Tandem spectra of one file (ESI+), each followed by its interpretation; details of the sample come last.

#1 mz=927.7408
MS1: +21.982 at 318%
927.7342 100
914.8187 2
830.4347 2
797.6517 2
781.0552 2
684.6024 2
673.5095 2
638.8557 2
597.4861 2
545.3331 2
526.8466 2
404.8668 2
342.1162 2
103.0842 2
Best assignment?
Composition C59H100NaO6+; not identified further. A better scan would help confirm this. Retention time: 709 s. CE 35.

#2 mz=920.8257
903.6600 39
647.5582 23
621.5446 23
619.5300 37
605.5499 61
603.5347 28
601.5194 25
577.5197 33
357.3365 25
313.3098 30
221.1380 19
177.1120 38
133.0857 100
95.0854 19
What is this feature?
Best ion formula, uncertain: C57H110NO7+. The spectrum may be mixed. Retention time: 709 s. CE 35.
Peak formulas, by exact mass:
  95.0854 C7H11+
  313.3098 C20H41O2+
  357.3365 C22H45O3+
  577.5197 C37H69O4+
  603.5347 C39H71O4+
  605.5499 C39H73O4+
  619.5300 C39H71O5+
  621.5446 C39H73O5+
  647.5582 C41H75O5+

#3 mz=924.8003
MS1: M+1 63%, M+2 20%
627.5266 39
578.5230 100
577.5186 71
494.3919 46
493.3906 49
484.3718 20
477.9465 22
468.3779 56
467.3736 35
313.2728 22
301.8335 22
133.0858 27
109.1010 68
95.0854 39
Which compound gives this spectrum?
Best ion formula, uncertain: C59H106NO6+. Likely class: Glycerolipids. A better scan would help confirm this. (p = 0.88). Retention time: 704 s. CE 35.
Peak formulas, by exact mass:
  95.0854 C7H11+
  109.1010 C8H13+
  313.2728 C19H37O3+
  467.3736 C28H51O5+
  484.3718 C35H48O+•
  494.3919 C37H50+•
  577.5186 C37H69O4+

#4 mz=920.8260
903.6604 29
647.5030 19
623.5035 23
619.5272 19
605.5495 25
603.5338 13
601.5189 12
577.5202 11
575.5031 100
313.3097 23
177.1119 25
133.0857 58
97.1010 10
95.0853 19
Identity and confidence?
Best ion formula, uncertain: C57H110NO7+. The spectrum may be mixed. Retention time: 705 s. CE 35.
Peak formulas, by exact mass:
  95.0853 C7H11+
  97.1010 C7H13+
  313.3097 C20H41O2+
  575.5031 C37H67O4+
  577.5202 C37H69O4+
  603.5338 C39H71O4+
  605.5495 C39H73O4+
  619.5272 C39H71O5+

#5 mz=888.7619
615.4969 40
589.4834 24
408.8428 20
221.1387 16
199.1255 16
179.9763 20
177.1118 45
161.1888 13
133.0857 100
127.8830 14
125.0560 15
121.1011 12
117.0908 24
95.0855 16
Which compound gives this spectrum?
Best ion formula, uncertain: C55H102NO7+. A better scan would help confirm this. (p = 0.72). Retention time: 689 s. CE 35.
Peak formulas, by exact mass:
  95.0855 C7H11+
  117.0908 C6H13O2+
  589.4834 C37H65O5+
  615.4969 C39H67O5+

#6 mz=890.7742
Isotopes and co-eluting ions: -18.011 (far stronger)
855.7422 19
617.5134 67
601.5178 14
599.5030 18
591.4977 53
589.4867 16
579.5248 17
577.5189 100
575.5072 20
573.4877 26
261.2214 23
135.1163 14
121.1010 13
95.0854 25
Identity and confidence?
Best ion formula, uncertain: C55H102NO7+. Retention time: 698 s. CE 35.

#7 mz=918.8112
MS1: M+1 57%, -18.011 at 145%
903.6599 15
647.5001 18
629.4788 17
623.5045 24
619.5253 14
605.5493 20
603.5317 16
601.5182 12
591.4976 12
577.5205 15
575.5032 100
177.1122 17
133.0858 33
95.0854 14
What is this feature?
C57H108NO7+; most likely C57H104O7 as [M+NH4]+. No structure assigned. (p = 0.81). Retention time: 701 s. CE 35.
Peak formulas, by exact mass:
  95.0854 C7H11+
  575.5032 C37H67O4+
  577.5205 C37H69O4+
  591.4976 C37H67O5+
  601.5182 C39H69O4+
  603.5317 C39H71O4+
  605.5493 C39H73O4+

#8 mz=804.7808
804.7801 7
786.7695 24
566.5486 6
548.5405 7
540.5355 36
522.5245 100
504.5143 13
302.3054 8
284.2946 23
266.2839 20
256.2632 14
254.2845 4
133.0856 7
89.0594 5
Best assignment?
C52H102NO4+; most likely C52H101NO4 as [M+H]+. No structure assigned. (p = 0.71) The spectrum may be mixed. Retention time: 694 s. CE 35.
Peak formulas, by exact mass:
  256.2632 C16H34NO+
  266.2839 C18H36N+
  284.2946 C18H38NO+
  302.3054 C18H40NO2+
  504.5143 C34H66NO+
  522.5245 C34H68NO2+
  540.5355 C34H70NO3+
  548.5405 C36H70NO2+
  566.5486 C36H72NO3+
  786.7695 C52H100NO3+ (H2O lost)
  804.7801 C52H102NO4+ precursor

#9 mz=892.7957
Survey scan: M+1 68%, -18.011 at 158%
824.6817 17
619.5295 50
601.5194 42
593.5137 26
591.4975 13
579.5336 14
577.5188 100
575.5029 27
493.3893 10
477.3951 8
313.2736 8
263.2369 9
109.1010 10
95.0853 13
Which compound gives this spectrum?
C55H106NO7+; most likely C55H102O7 as [M+NH4]+. No structure assigned. (p = 0.96). Retention time: 695 s. CE 35.
Peak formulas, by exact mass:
  95.0853 C7H11+
  109.1010 C8H13+
  263.2369 C18H31O+
  313.2736 C19H37O3+
  477.3951 C30H53O4+
  493.3893 C30H53O5+
  575.5029 C37H67O4+
  577.5188 C37H69O4+
  579.5336 C37H71O4+
  591.4975 C37H67O5+
  593.5137 C37H69O5+
  619.5295 C39H71O5+

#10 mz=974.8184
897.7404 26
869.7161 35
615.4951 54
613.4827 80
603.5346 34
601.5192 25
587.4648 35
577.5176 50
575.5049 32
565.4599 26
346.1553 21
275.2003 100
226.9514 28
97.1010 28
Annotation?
Best ion formula, uncertain: C63H108NO6+. (p = 0.83). Retention time: 703 s. CE 35.
Peak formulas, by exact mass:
  97.1010 C7H13+
  275.2003 C18H27O2+
  346.1553 C23H22O3+•
  565.4599 C38H61O3+
  577.5176 C37H69O4+
  587.4648 C37H63O5+
  601.5192 C39H69O4+
  603.5346 C39H71O4+
  613.4827 C39H65O5+
  615.4951 C39H67O5+

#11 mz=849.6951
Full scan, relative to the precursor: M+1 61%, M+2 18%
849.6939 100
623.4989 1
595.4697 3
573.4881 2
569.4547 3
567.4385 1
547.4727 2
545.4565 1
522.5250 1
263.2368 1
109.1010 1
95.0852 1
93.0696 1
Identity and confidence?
Best ion formula, uncertain: C53H94NaO6+. Retention time: 691 s. CE 35.
Peak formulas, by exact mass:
  93.0696 C7H9+
  95.0852 C7H11+
  109.1010 C8H13+
  263.2368 C18H31O+
  545.4565 C35H61O4+
  547.4727 C35H63O4+
  573.4881 C37H65O4+
  623.4989 C39H68NaO4+
  849.6939 C53H94NaO6+ precursor

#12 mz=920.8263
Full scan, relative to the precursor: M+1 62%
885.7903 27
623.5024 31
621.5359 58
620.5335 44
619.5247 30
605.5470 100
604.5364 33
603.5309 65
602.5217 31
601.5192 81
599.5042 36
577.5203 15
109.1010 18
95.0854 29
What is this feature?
C57H110NO7+; most likely C57H106O7 as [M+NH4]+. No structure assigned. Likely class: Glycerolipids. (p = 0.91). Retention time: 687 s. CE 35.
Peak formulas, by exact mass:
  95.0854 C7H11+
  109.1010 C8H13+
  577.5203 C37H69O4+
  603.5309 C39H71O4+
  605.5470 C39H73O4+
  620.5335 C39H72O5+•
  885.7903 C57H105O6+ (H2O + NH3 lost)

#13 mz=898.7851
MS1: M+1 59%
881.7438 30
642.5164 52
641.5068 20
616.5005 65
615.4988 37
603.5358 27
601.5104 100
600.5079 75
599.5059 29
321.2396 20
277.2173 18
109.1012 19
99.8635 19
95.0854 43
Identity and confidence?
Composition C57H104NO6+; not identified further. Retention time: 694 s. CE 35.

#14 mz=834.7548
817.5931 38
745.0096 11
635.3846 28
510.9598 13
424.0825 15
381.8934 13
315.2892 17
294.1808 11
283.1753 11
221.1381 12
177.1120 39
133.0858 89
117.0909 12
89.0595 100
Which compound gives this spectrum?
Best ion formula, uncertain: C52H100NO6+. A better scan would help confirm this. (p = 0.74) The spectrum may be mixed. Retention time: 685 s. CE 35.
Peak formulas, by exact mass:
  117.0909 C6H13O2+
  294.1808 C17H26O4+•
  315.2892 C19H39O3+

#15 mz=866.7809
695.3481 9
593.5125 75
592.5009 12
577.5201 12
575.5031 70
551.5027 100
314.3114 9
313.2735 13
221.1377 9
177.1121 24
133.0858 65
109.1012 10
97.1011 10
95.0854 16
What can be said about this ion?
C53H104NO7+; most likely C53H100O7 as [M+NH4]+. No structure assigned. (p = 0.92) The spectrum may be mixed. Retention time: 682 s. CE 35.
Peak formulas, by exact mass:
  95.0854 C7H11+
  97.1011 C7H13+
  109.1012 C8H13+
  313.2735 C19H37O3+
  551.5027 C35H67O4+
  577.5201 C37H69O4+
  593.5125 C37H69O5+

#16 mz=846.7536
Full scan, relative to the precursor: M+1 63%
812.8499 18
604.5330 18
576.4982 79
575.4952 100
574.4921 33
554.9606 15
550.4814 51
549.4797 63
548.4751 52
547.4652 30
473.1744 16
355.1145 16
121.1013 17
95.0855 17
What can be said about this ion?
Composition C53H100NO6+; not identified further. Retention time: 688 s. CE 35.

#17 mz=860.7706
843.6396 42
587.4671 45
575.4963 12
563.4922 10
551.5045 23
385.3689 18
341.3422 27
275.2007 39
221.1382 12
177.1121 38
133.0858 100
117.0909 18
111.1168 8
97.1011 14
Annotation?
Best ion formula, uncertain: C54H102NO6+. The spectrum may be mixed. Retention time: 702 s. CE 35.
Peak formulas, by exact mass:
  97.1011 C7H13+
  111.1168 C8H15+
  117.0909 C6H13O2+
  275.2007 C18H27O2+
  341.3422 C22H45O2+
  385.3689 C24H49O3+
  551.5045 C35H67O4+
  563.4922 C35H65NO4+•

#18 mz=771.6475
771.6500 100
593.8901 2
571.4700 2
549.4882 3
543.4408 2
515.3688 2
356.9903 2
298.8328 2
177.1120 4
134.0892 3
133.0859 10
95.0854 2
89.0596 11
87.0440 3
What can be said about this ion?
C47H88NaO6+; most likely C47H88O6 as [M+Na]+. No structure assigned. A better scan would help confirm this. (p = 0.84) The spectrum may be mixed. Retention time: 683 s. CE 35.
Peak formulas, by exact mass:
  87.0440 C4H7O2+
  95.0854 C7H11+
  515.3688 C30H52NaO5+
  543.4408 C33H60NaO4+
  549.4882 C35H65O4+
  571.4700 C35H64NaO4+
  771.6500 C47H88NaO6+ precursor

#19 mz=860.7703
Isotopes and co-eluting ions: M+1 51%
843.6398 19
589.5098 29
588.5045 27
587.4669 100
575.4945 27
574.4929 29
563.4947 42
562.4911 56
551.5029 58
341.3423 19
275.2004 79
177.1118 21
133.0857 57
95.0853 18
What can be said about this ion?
Composition C54H102NO6+; not identified further. (p = 0.93). Retention time: 705 s. CE 35.
Peak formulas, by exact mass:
  95.0853 C7H11+
  275.2004 C18H27O2+
  341.3423 C22H45O2+
  551.5029 C35H67O4+
  574.4929 C37H66O4+•

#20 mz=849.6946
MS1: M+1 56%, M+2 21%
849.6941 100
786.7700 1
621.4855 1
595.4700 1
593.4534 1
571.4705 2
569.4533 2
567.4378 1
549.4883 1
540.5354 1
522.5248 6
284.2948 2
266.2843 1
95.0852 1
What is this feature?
Best ion formula, uncertain: C53H94NaO6+. (p = 0.59). Retention time: 697 s. CE 35.
Peak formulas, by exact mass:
  95.0852 C7H11+
  549.4883 C35H65O4+
  593.4534 C37H62NaO4+
  621.4855 C39H66NaO4+
  849.6941 C53H94NaO6+ precursor

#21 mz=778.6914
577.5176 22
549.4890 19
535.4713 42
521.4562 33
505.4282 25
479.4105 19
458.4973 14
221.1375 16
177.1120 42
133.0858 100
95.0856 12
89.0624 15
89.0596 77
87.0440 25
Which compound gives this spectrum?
Best ion formula, uncertain: C48H92NO6+. The spectrum may be mixed. Retention time: 684 s. CE 35.
Peak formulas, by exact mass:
  87.0440 C4H7O2+
  95.0856 C7H11+
  479.4105 C30H55O4+
  521.4562 C33H61O4+
  535.4713 C34H63O4+
  549.4890 C35H65O4+
  577.5176 C37H69O4+

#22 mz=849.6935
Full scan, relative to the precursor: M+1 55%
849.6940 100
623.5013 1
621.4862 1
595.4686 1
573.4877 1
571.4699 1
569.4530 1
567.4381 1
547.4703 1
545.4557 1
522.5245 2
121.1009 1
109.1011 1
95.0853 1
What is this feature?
Best ion formula, uncertain: C53H94NaO6+. (p = 0.76). Retention time: 700 s. CE 35.
Peak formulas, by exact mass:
  95.0853 C7H11+
  109.1011 C8H13+
  621.4862 C39H66NaO4+
  849.6940 C53H94NaO6+ precursor

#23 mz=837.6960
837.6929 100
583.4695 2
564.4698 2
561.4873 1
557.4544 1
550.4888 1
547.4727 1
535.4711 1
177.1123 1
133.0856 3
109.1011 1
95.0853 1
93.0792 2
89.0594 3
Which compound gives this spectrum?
C52H94NaO6+; most likely C52H94O6 as [M+Na]+. No structure assigned. (p = 0.88) The spectrum may be mixed. Retention time: 703 s. CE 35.
Peak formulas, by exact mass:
  95.0853 C7H11+
  109.1011 C8H13+
  547.4727 C35H63O4+
  837.6929 C52H94NaO6+ precursor

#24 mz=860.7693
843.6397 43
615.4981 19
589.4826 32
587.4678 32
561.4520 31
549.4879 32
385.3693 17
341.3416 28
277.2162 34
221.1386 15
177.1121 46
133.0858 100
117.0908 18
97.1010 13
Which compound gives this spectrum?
Best ion formula, uncertain: C54H102NO6+. The spectrum may be mixed. Retention time: 699 s. CE 35.
Peak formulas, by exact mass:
  97.1010 C7H13+
  117.0908 C6H13O2+
  277.2162 C18H29O2+
  341.3416 C22H45O2+
  549.4879 C35H65O4+
  561.4520 C35H61O5+
  589.4826 C37H65O5+

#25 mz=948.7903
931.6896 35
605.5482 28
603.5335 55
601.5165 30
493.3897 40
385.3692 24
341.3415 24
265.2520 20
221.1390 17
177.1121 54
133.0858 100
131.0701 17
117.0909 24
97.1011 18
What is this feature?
Best ion formula, uncertain: C61H104NO6+. The selected precursor is its M+2 isotope peak. (p = 0.65). Retention time: 689 s. CE 35.

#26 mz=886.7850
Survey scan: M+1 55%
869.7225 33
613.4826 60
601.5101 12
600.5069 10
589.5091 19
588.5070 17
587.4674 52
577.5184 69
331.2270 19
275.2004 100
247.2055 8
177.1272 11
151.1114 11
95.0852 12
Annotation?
Best ion formula, uncertain: C56H104NO6+. Retention time: 708 s. CE 35.
Peak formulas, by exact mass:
  95.0852 C7H11+
  151.1114 C10H15O+
  177.1272 C12H17O+
  247.2055 C17H27O+
  275.2004 C18H27O2+
  331.2270 C21H31O3+
  577.5184 C37H69O4+
  587.4674 C37H63O5+
  589.5091 C37H67NO4+•

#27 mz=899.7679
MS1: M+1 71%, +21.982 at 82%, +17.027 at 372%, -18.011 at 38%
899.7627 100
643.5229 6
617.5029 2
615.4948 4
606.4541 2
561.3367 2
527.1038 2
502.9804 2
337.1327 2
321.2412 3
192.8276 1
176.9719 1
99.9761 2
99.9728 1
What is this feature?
No confident match or formula. Retention time: 683 s. CE 35.

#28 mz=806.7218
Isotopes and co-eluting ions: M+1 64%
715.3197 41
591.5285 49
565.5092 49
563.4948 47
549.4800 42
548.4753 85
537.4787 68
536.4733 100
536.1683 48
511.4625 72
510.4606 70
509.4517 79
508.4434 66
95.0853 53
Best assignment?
Best ion formula, uncertain: C50H96NO6+. Retention time: 698 s. CE 35.

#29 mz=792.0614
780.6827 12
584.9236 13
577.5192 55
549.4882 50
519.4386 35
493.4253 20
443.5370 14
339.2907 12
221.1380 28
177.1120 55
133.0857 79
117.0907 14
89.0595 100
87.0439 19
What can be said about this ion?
Small ions: 89.0595 C4H9O2+, 87.0439 C4H7O2+. The spectrum may be mixed. Retention time: 697 s. CE 35.

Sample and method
Species: Homo sapiens
Mass spectrometer: Obitrap ID-X Tribrid
Run details: method: reversed-phase C18, positive ESI, lipidomics; time: 2-10 days (fresh, pre-placement); clinical group: deceased body donor; material: tibial bone; decomposition stage: Fresh
Project: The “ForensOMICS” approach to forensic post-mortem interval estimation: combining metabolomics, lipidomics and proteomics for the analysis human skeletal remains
